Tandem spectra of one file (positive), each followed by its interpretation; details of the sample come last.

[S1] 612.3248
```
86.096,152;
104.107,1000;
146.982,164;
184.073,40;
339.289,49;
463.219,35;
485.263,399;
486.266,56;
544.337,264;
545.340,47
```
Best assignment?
No confident formula. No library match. Eluted at 443 s.

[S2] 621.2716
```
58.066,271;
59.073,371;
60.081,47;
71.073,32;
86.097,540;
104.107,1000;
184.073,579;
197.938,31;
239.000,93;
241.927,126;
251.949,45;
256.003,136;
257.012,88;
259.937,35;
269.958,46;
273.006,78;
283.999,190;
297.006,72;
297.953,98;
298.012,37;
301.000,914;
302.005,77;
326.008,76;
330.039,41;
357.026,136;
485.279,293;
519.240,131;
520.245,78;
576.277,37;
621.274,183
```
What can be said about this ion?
No confident formula. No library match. Eluted at 443 s.

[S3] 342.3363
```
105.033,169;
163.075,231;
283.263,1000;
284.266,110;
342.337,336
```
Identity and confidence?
Tentatively hexadecanoylcholine, CCCCCCCCCCCCCCCC(=O)OCC[N+](C)(C)C or a related isomer (C21H44NO2, [M]+). Class: Organonitrogen compounds. Eluted at 443 s.
Peaks:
m/z 342.337 C21H44NO2+ (precursor)
m/z 283.263 C18H35O2+ (loss of C3H9N)
Chance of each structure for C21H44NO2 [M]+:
hexadecanoylcholine, CCCCCCCCCCCCCCCC(=O)OCC[N+](C)(C)C, p=0.64
other, p=0.36

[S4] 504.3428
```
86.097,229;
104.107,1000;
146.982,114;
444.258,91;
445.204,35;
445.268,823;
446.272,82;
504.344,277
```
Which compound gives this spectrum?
Tentatively the lipid LPC O-16:0 (C24H52NO6P, [M+Na]+). Eluted at 444 s.
Peaks:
m/z 504.344 C24H52NNaO6P+ (precursor)
m/z 445.268 C21H43NaO6P+ (loss of C3H9N)
m/z 146.982 C2H5NaO4P+
m/z 104.107 C5H14NO+
m/z 86.097 C5H12N+

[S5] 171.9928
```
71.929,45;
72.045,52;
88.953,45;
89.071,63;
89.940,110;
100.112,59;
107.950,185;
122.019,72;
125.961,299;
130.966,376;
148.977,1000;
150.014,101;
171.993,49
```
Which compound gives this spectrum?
Reads as inorganic or metal-containing ion. Eluted at 445 s.

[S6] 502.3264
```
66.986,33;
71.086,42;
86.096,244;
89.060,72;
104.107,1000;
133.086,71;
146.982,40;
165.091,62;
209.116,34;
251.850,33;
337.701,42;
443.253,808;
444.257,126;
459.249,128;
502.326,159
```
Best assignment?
Ion C24H50NNaO6P+, likely [M+Na]+ of C24H50NO6P; structure open. Class: Glycerophospholipids. Eluted at 445 s.
Peaks:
m/z 502.326 C24H50NNaO6P+ (precursor)
m/z 443.253 C21H41NaO6P+ (loss of C3H9N)
m/z 165.091 C10H13O2+
m/z 146.982 C2H5NaO4P+
m/z 104.107 C5H14NO+
m/z 86.096 C5H12N+
m/z 71.086 C5H11+

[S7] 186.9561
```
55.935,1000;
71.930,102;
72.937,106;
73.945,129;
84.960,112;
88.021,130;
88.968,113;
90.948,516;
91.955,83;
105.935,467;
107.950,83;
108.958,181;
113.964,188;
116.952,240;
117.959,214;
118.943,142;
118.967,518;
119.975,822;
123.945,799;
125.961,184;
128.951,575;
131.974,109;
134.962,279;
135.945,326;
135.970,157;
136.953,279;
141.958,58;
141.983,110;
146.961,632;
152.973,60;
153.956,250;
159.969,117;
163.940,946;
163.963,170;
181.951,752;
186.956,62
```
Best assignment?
Reads as inorganic or metal-containing ion. Eluted at 446 s.

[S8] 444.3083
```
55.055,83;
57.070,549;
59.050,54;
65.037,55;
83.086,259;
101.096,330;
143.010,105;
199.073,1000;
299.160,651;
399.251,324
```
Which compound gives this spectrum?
Ion C20H47NO7P+, likely [M+NH4]+ of C20H43O7P; structure open. Class: Organic phosphoric acids and derivatives. Eluted at 447 s.
Peaks:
m/z 399.251 C18H40O7P+ (loss of C2H7N)
m/z 199.073 C6H16O5P+
m/z 143.010 C2H8O5P+
m/z 101.096 C6H13O+
m/z 83.086 C6H11+
m/z 59.050 C3H7O+
m/z 57.070 C4H9+
m/z 55.055 C4H7+

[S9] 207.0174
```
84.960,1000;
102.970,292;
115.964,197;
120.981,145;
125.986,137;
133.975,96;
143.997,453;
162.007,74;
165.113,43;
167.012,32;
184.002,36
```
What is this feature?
Reads as inorganic or metal-containing ion. Eluted at 447 s.

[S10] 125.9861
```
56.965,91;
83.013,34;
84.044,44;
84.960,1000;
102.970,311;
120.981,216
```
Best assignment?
Probably not a sample metabolite as such: calcium adduct ion, CaC3H4NO2+. Eluted at 450 s.

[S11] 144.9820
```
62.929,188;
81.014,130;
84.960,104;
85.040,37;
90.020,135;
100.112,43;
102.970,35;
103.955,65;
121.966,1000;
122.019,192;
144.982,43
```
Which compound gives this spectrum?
Reads as inorganic or metal-containing ion. Eluted at 450 s.

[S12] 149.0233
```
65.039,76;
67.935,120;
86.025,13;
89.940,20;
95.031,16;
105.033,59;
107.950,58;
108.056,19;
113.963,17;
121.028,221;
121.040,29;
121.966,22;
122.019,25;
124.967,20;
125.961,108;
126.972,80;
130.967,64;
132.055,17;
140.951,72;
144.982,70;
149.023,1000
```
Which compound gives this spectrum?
Ion formula C8H5O3+; adduct and structure open. Eluted at 453 s.

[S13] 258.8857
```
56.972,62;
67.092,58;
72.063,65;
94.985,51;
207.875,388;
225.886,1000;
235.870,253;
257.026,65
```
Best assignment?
Probably not a sample metabolite as such: iron adduct ion, Fe2C4H5NO5+. Eluted at 453 s.

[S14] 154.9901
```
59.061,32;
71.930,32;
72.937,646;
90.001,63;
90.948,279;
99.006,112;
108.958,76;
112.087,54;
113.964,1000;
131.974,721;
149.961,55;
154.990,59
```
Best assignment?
Reads as inorganic or metal-containing ion. Eluted at 453 s.

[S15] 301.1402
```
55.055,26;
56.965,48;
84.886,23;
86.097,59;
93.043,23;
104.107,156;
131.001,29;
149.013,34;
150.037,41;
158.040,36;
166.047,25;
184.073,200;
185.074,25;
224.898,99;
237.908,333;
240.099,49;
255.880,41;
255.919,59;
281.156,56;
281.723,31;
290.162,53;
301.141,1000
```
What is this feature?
No confident formula. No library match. Eluted at 454 s.

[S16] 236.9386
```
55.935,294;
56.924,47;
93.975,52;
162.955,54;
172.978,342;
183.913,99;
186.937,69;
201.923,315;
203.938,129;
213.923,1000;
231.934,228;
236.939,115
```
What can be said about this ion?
Reads as inorganic or metal-containing ion. Eluted at 455 s.

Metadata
Organism or sample type: Homo sapiens
MS platform: Q Exactive
Study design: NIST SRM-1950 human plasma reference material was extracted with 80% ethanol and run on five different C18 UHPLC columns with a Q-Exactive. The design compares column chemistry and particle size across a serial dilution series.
Sample metadata: extract: 80% ethanol; material: serum (NIST SRM 1950); method: Kinetex 1.3 um C18; dose: dilution factor 5
Data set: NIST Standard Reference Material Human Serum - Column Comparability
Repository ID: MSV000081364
